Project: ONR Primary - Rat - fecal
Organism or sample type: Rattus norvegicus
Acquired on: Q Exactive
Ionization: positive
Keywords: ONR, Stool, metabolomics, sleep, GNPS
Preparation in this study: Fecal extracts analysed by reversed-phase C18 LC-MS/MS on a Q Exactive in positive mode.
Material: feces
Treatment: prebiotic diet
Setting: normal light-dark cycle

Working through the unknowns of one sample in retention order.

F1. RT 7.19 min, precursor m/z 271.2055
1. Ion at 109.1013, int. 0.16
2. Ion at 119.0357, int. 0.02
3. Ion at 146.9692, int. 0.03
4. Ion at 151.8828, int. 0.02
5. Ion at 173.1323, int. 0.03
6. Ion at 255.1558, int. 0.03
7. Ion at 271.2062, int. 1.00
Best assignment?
Ion formula probably C19H27O+.
Annotated peaks: m/z 109.1013 C8H13+; m/z 173.1323 C13H17+ (C6H10O lost); m/z 271.2062 precursor
Structure candidates for C19H26O [M+H]+, most likely first: CC(=O)C1C(C)C(C)=C(C)C1c1c(C)ccc(C)c1C 11%; CC(C=CC1=C(C)CCCC1(C)C)=C1C=C(C=O)CC1 4%; not listed 85%

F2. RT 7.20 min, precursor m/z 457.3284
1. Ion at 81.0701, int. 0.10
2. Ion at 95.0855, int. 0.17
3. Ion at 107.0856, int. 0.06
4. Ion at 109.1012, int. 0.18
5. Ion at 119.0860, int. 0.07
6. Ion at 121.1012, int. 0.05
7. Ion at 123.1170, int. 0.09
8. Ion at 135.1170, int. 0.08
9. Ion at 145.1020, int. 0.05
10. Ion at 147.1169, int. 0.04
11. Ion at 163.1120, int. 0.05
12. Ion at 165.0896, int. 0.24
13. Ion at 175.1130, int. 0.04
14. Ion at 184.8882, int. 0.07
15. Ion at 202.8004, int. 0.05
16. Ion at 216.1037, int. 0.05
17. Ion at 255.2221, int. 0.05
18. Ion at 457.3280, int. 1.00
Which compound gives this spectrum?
Ion formula probably C27H46NaO4+.
Annotated peaks: m/z 81.0701 C6H9+; m/z 95.0855 C7H11+; m/z 107.0856 C8H11+; m/z 109.1012 C8H13+; m/z 119.0860 C9H11+; m/z 121.1012 C9H13+; m/z 123.1170 C9H15+; m/z 135.1170 C10H15+; m/z 145.1020 C11H13+; m/z 147.1169 C11H15+; m/z 163.1120 C11H15O+; m/z 165.0896 C8H14NaO2+; m/z 457.3280 precursor

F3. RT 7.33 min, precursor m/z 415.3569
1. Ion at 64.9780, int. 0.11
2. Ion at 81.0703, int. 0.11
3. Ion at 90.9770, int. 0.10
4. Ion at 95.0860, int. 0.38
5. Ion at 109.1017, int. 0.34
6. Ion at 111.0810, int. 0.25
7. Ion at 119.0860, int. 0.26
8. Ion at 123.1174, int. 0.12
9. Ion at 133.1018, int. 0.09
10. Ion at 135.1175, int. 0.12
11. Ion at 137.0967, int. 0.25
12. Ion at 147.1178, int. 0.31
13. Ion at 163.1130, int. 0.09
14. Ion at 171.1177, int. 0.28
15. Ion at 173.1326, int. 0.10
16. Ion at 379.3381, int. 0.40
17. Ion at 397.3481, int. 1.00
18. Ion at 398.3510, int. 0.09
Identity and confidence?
Likely formula C28H46O2 ([M+H]+, ion C28H47O2+).
Annotated peaks: m/z 81.0703 C6H9+; m/z 95.0860 C7H11+; m/z 109.1017 C8H13+; m/z 111.0810 C7H11O+; m/z 119.0860 C9H11+; m/z 123.1174 C9H15+; m/z 133.1018 C10H13+; m/z 135.1175 C10H15+; m/z 137.0967 C9H13O+; m/z 147.1178 C11H15+; m/z 171.1177 C13H15+; m/z 173.1326 C13H17+; m/z 397.3481 C28H45O+ (H2O lost)

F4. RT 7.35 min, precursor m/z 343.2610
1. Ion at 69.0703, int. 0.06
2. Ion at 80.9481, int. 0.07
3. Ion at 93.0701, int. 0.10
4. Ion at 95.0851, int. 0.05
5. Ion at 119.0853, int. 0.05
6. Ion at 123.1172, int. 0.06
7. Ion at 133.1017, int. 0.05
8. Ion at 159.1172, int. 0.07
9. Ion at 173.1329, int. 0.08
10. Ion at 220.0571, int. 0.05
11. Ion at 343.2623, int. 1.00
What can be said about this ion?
Likely formula C21H36O2 ([M+Na]+, ion C21H36NaO2+). This ion alone may not settle the call.
Annotated peaks: m/z 69.0703 C5H9+; m/z 93.0701 C7H9+; m/z 95.0851 C7H11+; m/z 119.0853 C9H11+; m/z 123.1172 C9H15+; m/z 133.1017 C10H13+; m/z 159.1172 C12H15+; m/z 173.1329 C13H17+; m/z 343.2623 precursor

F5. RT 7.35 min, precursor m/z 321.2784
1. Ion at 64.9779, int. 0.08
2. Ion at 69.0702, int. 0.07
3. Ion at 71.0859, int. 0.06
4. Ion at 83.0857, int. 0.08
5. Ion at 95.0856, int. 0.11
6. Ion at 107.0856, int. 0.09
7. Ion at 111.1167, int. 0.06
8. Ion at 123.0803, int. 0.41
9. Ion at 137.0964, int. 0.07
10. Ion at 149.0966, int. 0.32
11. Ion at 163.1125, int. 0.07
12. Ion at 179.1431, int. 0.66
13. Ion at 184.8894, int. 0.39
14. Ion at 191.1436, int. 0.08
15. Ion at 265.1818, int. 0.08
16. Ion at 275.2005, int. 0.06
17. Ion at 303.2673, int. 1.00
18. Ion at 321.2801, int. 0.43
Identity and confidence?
Likely formula C21H36O2 ([M+H]+, ion C21H37O2+).
Annotated peaks: m/z 69.0702 C5H9+; m/z 71.0859 C5H11+; m/z 83.0857 C6H11+; m/z 95.0856 C7H11+; m/z 107.0856 C8H11+; m/z 111.1167 C8H15+; m/z 123.0803 C8H11O+; m/z 137.0964 C9H13O+; m/z 149.0966 C10H13O+; m/z 163.1125 C11H15O+; m/z 179.1431 C12H19O+; m/z 191.1436 C13H19O+; m/z 321.2801 precursor

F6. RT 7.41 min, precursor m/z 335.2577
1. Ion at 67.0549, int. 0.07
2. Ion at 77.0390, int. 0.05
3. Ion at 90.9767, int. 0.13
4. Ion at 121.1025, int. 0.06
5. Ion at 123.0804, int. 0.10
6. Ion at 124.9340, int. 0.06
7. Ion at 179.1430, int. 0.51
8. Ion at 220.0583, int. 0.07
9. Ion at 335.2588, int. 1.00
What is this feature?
Ion formula probably C21H35O3+. This scan alone may not settle the call.
Annotated peaks: m/z 67.0549 C5H7+; m/z 77.0390 C6H5+; m/z 123.0804 C8H11O+; m/z 179.1430 C12H19O+; m/z 335.2588 precursor

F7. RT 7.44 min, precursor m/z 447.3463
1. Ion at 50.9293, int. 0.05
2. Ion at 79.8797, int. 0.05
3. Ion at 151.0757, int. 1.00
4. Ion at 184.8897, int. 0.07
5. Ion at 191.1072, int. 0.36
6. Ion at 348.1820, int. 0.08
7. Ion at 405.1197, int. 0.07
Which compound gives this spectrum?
Likely formula C28H46O4 ([M+H]+, ion C28H47O4+). Class: Prenol lipids.
Annotated peaks: m/z 151.0757 C9H11O2+; m/z 191.1072 C12H15O2+
Structure candidates for C28H46O4 [M+H]+, most likely first: 13'-Carboxy-gamma-tocopherol, Cc1c(O)cc2c(c1C)OC(C)(CCCC(C)CCCC(C)CCCC(C)C(=O)O)CC2 23%; COc1cc(C)c2c(c1)CCC(C)(CCCC(C)CCCC(C)CCCC(C)C(=O)O)O2 6%; CC1=C(C)C(=O)C(CCC(C)CCCC(C)CCCC(C)CCCC(C)C(=O)O)=CC1=O 6%; not listed 65%

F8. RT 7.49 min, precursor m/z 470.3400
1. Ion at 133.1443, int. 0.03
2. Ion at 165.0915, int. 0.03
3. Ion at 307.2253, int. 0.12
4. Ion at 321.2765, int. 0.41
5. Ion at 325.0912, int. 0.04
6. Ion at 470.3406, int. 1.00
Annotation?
Low-mass fragments fit 165.0915 C10H13O2+, 133.1443 C5H17N4+. No formula scored well. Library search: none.

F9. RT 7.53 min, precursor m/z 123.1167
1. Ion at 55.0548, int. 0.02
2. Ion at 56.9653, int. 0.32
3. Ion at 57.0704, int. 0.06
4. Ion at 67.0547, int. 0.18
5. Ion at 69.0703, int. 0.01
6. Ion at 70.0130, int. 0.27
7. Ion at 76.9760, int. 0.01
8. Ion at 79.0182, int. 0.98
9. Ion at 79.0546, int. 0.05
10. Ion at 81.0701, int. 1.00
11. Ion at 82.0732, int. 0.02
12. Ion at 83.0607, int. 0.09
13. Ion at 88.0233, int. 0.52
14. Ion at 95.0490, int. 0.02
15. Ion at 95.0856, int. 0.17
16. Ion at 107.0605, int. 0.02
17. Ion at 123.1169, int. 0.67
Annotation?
Ion formula probably C9H15+.

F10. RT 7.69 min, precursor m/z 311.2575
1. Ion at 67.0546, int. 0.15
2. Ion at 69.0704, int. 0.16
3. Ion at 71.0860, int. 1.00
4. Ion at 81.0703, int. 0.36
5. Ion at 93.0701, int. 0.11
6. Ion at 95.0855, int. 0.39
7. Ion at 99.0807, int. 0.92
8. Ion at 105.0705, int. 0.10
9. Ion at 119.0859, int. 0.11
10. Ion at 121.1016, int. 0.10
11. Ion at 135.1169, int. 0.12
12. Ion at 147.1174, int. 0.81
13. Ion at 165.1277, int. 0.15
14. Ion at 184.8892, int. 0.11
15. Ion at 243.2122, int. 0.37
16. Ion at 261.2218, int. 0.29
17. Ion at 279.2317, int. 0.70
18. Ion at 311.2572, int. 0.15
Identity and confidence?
Tentatively the lipid FA 18:2;O methyl ester (C19H34O3, [M+H]+).
Annotated peaks: m/z 67.0546 C5H7+; m/z 69.0704 C5H9+; m/z 71.0860 C5H11+; m/z 81.0703 C6H9+; m/z 93.0701 C7H9+; m/z 95.0855 C7H11+; m/z 99.0807 C6H11O+; m/z 105.0705 C8H9+; m/z 119.0859 C9H11+; m/z 121.1016 C9H13+; m/z 135.1169 C10H15+; m/z 147.1174 C11H15+; m/z 165.1277 C11H17O+; m/z 261.2218 C18H29O+ (CH6O2 lost); m/z 279.2317 C18H31O2+ (CH4O lost); m/z 311.2572 precursor

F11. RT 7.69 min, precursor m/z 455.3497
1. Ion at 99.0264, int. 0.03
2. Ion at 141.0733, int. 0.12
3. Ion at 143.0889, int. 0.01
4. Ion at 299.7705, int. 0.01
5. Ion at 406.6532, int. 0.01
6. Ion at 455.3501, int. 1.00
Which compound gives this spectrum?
Ion formula C28H48NaO3+; adduct and structure open. This ion alone may not settle the call.

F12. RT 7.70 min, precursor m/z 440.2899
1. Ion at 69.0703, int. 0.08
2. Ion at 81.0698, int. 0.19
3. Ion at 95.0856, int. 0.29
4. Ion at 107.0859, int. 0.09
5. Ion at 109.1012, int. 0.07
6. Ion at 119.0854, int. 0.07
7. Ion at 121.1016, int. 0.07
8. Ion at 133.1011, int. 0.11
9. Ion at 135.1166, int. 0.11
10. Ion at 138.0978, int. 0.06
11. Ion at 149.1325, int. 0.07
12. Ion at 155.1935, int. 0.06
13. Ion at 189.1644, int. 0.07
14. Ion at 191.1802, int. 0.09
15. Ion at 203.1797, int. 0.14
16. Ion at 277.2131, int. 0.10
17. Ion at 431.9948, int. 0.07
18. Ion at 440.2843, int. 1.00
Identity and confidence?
Low-mass fragments fit 149.1325 C11H17+, 135.1166 C10H15+, 133.1011 C10H13+, 121.1016 C9H13+, 119.0854 C9H11+, 109.1012 C8H13+, 107.0859 C8H11+, 95.0856 C7H11+, 81.0698 C6H9+, 69.0703 C5H9+. Candidate ion formulas, none certain: C26H38N3O3+ 0.23. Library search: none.

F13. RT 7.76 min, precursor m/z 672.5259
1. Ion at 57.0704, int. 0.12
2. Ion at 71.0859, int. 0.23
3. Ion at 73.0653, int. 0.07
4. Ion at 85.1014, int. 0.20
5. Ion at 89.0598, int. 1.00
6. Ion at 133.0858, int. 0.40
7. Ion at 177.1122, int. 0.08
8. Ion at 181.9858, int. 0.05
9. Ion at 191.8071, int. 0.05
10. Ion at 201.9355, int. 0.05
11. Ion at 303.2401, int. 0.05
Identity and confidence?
Tentatively CCCCCCCCCCCCCCOCCOCCOCCOCCOCCOCCOCCOCCOCCOCCO or a related isomer (C34H70O11, [M+NH4]+). Class: Organooxygen compounds.
Annotated peaks: m/z 57.0704 C4H9+; m/z 71.0859 C5H11+; m/z 73.0653 C4H9O+; m/z 85.1014 C6H13+; m/z 89.0598 C4H9O2+; m/z 133.0858 C6H13O3+; m/z 177.1122 C8H17O4+
Structure candidates for C34H70O11 [M+NH4]+, most likely first: CCCCCCCCCCCCCCOCCOCCOCCOCCOCCOCCOCCOCCOCCOCCO 59%; not listed 41%

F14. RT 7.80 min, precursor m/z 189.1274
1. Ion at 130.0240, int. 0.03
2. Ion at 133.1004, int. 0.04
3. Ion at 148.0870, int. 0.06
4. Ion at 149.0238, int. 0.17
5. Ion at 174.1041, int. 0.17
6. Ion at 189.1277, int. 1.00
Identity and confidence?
Ion formula C13H17O+; adduct and structure open. This scan alone may not settle the call.

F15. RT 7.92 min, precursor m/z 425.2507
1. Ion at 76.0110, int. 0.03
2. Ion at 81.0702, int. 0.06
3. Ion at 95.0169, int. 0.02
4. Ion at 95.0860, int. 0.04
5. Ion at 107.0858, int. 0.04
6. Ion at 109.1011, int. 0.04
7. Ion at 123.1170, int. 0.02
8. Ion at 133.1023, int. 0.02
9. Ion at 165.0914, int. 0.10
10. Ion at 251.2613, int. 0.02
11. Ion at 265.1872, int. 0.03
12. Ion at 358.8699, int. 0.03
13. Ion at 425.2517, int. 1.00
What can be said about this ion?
Likely formula C21H38O7 ([M+Na]+, ion C21H38NaO7+). This ion alone may not settle the call.
Annotated peaks: m/z 81.0702 C6H9+; m/z 95.0860 C7H11+; m/z 107.0858 C8H11+; m/z 109.1011 C8H13+; m/z 123.1170 C9H15+; m/z 133.1023 C10H13+; m/z 165.0914 C10H13O2+; m/z 425.2517 precursor

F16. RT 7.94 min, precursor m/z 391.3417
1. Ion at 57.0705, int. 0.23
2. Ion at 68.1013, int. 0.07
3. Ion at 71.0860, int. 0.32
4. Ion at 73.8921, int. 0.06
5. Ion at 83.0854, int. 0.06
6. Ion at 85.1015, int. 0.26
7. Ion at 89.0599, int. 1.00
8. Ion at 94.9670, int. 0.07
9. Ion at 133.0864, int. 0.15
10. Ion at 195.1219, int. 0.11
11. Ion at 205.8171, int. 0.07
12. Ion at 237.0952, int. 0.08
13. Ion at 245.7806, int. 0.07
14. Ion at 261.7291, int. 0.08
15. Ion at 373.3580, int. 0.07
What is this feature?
Tentatively 2-[2-[2-(2-tetradecoxyethoxy)ethoxy]ethoxy]ethanol, CCCCCCCCCCCCCCOCCOCCOCCOCCO or a related isomer (C22H46O5, [M+H]+). Class: Organooxygen compounds.
Annotated peaks: m/z 57.0705 C4H9+; m/z 71.0860 C5H11+; m/z 83.0854 C6H11+; m/z 85.1015 C6H13+
Structure candidates for C22H46O5 [M+H]+, most likely first: 2-[2-[2-(2-tetradecoxyethoxy)ethoxy]ethoxy]ethanol, CCCCCCCCCCCCCCOCCOCCOCCOCCO 63%; not listed 37%

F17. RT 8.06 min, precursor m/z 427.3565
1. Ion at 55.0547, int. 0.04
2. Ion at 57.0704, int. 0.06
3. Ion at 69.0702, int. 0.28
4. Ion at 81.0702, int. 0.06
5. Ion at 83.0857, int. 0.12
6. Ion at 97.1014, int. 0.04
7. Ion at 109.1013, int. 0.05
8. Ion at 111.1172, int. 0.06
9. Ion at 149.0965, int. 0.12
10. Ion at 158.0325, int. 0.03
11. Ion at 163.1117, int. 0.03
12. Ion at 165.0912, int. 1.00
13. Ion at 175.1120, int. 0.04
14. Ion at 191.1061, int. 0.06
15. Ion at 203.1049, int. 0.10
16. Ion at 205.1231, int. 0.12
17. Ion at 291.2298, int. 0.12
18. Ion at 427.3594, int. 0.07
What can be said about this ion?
Tentatively CC(C)=CCCC(C)=CCCC(C)CCCC1(C)CCc2c(C)c(O)c(C)c(C)c2O1 or a related isomer (C29H46O2, [M+H]+). Class: Prenol lipids.
Annotated peaks: m/z 55.0547 C4H7+; m/z 57.0704 C4H9+; m/z 69.0702 C5H9+; m/z 81.0702 C6H9+; m/z 83.0857 C6H11+; m/z 97.1014 C7H13+; m/z 109.1013 C8H13+; m/z 111.1172 C8H15+; m/z 149.0965 C10H13O+; m/z 165.0912 C10H13O2+; m/z 175.1120 C12H15O+; m/z 191.1061 C12H15O2+; m/z 205.1231 C13H17O2+; m/z 427.3594 precursor
Structure candidates for C29H46O2 [M+H]+, most likely first: CC(C)=CCCC(C)=CCCC(C)CCCC1(C)CCc2c(C)c(O)c(C)c(C)c2O1 41%; not listed 59%

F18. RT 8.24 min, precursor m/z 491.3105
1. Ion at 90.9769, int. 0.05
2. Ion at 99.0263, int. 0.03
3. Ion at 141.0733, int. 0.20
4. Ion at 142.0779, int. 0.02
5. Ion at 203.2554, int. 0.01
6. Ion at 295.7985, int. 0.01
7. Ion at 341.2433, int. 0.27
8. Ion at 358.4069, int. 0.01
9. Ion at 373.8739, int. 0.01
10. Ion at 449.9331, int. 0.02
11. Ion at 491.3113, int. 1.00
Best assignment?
Candidate ion formulas, none certain: C29H48O2PS+ 0.10. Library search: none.

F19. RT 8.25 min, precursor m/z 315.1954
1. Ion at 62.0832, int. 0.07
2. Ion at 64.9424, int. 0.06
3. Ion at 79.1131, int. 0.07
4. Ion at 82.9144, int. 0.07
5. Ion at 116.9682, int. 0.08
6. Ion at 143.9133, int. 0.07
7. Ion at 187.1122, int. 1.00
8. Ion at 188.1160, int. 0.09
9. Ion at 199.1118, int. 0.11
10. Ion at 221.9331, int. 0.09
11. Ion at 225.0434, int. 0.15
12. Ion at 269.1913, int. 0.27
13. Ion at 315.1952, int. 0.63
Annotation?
Ion formula C20H27O3+; adduct and structure open. This scan alone may not settle the call.
Annotated peaks: m/z 187.1122 C13H15O+; m/z 199.1118 C14H15O+; m/z 269.1913 C19H25O+ (CH2O2 lost); m/z 315.1952 precursor
Structure candidates for C20H26O3 [M+H]+, most likely first: CC(C)c1ccc2c(c1)C(=O)CC1C(C)(C(=O)O)CCCC21C 23%; not listed 77%

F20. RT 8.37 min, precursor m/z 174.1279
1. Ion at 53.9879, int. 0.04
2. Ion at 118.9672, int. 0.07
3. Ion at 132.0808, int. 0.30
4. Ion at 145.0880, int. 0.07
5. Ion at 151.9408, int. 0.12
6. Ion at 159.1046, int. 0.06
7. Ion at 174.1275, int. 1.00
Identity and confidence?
Likely formula C12H15N ([M+H]+, ion C12H16N+).
Annotated peaks: m/z 132.0808 C9H10N+ (C3H6 lost); m/z 145.0880 C10H11N+•; m/z 159.1046 C11H13N+•; m/z 174.1275 precursor

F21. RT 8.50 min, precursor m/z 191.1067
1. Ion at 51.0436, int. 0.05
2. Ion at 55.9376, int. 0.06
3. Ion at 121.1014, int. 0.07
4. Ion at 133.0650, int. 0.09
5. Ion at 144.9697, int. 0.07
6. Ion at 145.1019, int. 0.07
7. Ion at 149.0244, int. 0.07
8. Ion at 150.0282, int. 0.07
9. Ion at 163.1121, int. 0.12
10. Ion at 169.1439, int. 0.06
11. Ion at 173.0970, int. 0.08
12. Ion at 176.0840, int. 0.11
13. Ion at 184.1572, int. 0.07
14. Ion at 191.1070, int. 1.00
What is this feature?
Likely formula C12H14O2 ([M+H]+, ion C12H15O2+).
Annotated peaks: m/z 121.1014 C9H13+ (C3H2O2 lost); m/z 133.0650 C9H9O+ (C3H6O lost); m/z 145.1019 C11H13+ (CH2O2 lost); m/z 163.1121 C11H15O+ (CO lost); m/z 173.0970 C12H13O+ (H2O lost); m/z 176.0840 C11H12O2+•; m/z 191.1070 precursor
Structure candidates for C12H14O2 [M+H]+, most likely first: Ligustilide, CCCC=C1OC(=O)C2=C1CCC=C2 32%; Precocene I, COc1ccc2c(c1)OC(C)(C)C=C2 15%; 4-methoxy-8a-methyl-2,3-dihydroazulen-1-one, COC1=C2CCC(=O)C2(C)C=CC=C1 4%; not listed 49%

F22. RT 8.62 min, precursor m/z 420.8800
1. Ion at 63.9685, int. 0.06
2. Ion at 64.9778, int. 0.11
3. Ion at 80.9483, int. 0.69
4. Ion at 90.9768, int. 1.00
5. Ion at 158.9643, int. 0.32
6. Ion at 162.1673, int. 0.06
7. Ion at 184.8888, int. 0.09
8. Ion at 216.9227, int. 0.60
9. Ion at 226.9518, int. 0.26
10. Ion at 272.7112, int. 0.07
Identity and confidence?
Reads as inorganic or metal-containing ion.

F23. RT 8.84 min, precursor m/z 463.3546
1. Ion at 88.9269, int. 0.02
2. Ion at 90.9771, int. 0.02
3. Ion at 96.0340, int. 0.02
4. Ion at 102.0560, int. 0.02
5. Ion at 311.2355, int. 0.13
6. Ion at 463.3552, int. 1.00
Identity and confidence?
Ion formula probably C30H48NaO2+.
Annotated peaks: m/z 311.2355 C20H32NaO+; m/z 463.3552 precursor

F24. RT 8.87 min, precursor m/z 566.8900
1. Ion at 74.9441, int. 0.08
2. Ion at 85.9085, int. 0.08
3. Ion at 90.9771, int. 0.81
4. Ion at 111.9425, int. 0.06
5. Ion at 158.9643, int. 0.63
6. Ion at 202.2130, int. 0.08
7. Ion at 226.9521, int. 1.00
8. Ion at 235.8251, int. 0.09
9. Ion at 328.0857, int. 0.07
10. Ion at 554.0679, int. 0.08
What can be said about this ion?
Reads as inorganic or metal-containing ion.

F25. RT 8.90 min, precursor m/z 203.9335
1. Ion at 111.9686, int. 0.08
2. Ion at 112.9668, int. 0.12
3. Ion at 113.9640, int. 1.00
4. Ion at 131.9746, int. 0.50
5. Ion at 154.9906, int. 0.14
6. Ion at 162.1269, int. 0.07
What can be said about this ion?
Reads as inorganic or metal-containing ion.
